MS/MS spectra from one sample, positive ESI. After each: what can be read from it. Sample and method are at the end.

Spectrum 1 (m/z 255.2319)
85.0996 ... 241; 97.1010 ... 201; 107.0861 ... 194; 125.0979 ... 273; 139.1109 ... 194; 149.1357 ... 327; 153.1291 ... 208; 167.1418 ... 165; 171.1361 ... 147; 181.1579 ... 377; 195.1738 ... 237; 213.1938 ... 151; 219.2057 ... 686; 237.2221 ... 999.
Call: Neutral losses: H2O to 237.2221. RT = 570 s

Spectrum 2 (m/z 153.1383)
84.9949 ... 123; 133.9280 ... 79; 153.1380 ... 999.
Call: Best ion formula, uncertain: C9H17N2+. This scan alone may not settle the call. RT = 562 s

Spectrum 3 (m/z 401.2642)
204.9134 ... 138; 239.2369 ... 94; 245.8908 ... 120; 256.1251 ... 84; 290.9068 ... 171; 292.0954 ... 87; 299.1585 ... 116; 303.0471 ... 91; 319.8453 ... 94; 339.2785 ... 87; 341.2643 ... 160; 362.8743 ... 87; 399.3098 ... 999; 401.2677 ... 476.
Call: Best ion formula, uncertain: C23H38NaO4+. This ion alone may not settle the call. Some main peaks are unassigned, so the spectrum may be mixed. RT = 549 s

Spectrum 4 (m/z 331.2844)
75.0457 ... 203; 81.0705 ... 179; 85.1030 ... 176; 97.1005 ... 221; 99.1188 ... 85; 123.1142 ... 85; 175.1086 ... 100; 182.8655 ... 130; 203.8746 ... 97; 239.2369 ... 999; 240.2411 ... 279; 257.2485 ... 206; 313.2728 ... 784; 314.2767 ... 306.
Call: A weak lead: MG 16:0, C19H38O4, [M+H]+. RT = 568 s.
Annotated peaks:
313.2728 C19H37O3+
257.2485 C16H33O2+
239.2369 C16H31O+
97.1005 C7H13+
81.0705 C6H9+

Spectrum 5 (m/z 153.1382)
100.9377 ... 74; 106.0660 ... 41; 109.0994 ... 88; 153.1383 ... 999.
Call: Best ion formula, uncertain: C9H17N2+. This scan alone may not settle the call. RT = 557 s

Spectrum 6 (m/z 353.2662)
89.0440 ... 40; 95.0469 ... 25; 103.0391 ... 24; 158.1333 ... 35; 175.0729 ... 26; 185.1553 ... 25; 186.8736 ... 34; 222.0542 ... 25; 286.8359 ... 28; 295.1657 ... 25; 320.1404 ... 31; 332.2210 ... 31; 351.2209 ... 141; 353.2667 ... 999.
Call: The ion is C19H38NaO4+. This ion alone may not settle the call. RT = 576 s

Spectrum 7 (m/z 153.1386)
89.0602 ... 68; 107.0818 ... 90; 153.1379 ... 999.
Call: Best ion formula, uncertain: C9H17N2+. This scan alone may not settle the call. RT = 560 s

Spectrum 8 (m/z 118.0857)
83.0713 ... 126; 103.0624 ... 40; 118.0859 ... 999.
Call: Best ion formula, uncertain: C5H12NO2+. This scan alone may not settle the call. RT = 561 s

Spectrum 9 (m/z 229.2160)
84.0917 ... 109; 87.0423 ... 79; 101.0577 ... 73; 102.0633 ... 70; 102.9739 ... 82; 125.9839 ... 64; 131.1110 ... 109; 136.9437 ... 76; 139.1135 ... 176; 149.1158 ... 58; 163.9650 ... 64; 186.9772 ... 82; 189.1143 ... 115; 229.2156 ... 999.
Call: Best ion formula, uncertain: C14H29O2+. RT = 555 s

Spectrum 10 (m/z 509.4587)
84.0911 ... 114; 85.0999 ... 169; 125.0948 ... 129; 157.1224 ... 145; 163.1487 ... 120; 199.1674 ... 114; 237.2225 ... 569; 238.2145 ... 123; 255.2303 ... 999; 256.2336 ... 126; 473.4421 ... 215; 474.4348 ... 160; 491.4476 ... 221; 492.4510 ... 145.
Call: The ion is C32H61O4+. This scan alone may not settle the call. RT = 571 s.
Annotated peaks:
491.4476 C32H59O3+
255.2303 C16H31O2+
237.2225 C16H29O+
163.1487 C12H19+
157.1224 C9H17O2+
125.0948 C8H13O+

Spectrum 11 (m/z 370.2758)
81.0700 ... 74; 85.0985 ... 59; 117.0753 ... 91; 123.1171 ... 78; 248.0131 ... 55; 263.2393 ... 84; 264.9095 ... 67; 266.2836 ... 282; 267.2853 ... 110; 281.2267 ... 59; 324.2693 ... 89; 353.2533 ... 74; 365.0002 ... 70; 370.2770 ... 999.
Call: Neutral losses: CH2O2 to 324.2693. RT = 548 s

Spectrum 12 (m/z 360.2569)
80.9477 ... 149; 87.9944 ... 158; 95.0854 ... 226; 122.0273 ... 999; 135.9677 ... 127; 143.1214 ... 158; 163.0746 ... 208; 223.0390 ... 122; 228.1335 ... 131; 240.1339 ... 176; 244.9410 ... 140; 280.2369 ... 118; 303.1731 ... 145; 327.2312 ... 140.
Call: Best ion formula, uncertain: C19H38NO3S+. RT = 575 s

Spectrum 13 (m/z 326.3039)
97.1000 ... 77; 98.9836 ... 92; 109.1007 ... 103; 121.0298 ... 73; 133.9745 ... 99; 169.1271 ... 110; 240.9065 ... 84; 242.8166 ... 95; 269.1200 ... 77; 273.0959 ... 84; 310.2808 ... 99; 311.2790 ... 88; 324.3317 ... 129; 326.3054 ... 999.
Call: Best ion formula, uncertain: C20H40NO2+. RT = 550 s

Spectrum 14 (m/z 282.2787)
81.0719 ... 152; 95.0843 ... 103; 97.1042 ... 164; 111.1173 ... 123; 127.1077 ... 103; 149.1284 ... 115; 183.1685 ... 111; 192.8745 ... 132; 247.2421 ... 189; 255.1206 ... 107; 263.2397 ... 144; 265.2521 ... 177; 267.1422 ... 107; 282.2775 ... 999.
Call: Likely formula C18H35NO ([M+H]+, ion C18H36NO+). RT = 575 s

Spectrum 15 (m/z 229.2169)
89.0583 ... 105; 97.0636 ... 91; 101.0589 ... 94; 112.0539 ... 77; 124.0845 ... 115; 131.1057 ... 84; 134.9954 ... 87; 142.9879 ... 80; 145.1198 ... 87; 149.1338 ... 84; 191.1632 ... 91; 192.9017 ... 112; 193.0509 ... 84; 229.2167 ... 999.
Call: The ion is C14H29O2+. This scan alone may not settle the call. RT = 556 s

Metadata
Acquired on: maXis
Run type: pooled QC
Dataset: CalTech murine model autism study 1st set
